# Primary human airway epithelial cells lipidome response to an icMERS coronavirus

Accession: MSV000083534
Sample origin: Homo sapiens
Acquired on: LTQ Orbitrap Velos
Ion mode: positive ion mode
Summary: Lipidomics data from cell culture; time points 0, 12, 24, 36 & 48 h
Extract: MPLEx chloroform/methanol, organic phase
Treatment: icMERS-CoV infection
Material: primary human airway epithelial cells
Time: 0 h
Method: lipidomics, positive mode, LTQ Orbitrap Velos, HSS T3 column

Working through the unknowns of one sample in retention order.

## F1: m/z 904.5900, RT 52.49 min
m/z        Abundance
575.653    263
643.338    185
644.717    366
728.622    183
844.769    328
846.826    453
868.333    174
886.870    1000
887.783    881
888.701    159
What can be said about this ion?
Tentative composition C47H87NO13P+. Much of the strong signal is not assigned to this ion.

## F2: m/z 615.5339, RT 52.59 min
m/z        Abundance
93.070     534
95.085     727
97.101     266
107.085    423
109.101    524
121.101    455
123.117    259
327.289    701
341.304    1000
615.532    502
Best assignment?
Tentative composition C40H71O4+. Estimated probability 0.87.
Peak formulas, by exact mass: 93.070 = C7H9+; 95.085 = C7H11+; 97.101 = C7H13+; 107.085 = C8H11+; 109.101 = C8H13+; 121.101 = C9H13+; 123.117 = C9H15+; 327.289 = C20H39O3+; 341.304 = C21H41O3+; 615.532 = C40H71O4+ precursor

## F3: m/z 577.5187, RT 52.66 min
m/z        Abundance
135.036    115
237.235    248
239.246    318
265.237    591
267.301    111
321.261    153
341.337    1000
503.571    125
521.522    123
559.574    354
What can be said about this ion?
The ion is C37H69O4+. This scan alone may not settle the call.

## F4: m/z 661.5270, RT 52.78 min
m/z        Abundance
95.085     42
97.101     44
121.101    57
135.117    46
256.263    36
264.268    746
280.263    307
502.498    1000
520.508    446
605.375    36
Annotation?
Likely the lipid PE-Cer 34:1;O2 (C36H73N2O6P, [M+H]+). Estimated probability 0.83.
Peak formulas, by exact mass: 95.085 = C7H11+; 97.101 = C7H13+; 121.101 = C9H13+; 135.117 = C10H15+; 264.268 = C18H34N+; 280.263 = C18H34NO+; 502.498 = C34H64NO+; 520.508 = C34H66NO2+

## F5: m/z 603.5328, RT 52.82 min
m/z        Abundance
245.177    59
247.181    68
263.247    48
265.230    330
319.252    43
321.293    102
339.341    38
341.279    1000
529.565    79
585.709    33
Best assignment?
The ion is C39H71O4+. This scan alone may not settle the call. Much of the strong signal is not assigned to this ion.

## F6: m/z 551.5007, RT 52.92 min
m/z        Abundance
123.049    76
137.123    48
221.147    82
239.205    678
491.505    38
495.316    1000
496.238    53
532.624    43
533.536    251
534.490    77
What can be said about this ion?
The ion is C35H67O4+. This scan alone may not settle the call.

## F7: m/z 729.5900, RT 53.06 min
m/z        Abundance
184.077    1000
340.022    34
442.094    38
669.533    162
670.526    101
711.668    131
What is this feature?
Tentative composition C41H82N2O6P+. This scan alone may not settle the call.

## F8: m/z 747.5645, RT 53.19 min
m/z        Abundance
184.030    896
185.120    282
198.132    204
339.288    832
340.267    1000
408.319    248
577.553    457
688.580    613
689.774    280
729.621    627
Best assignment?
Tentative composition C40H80N2O8P+.
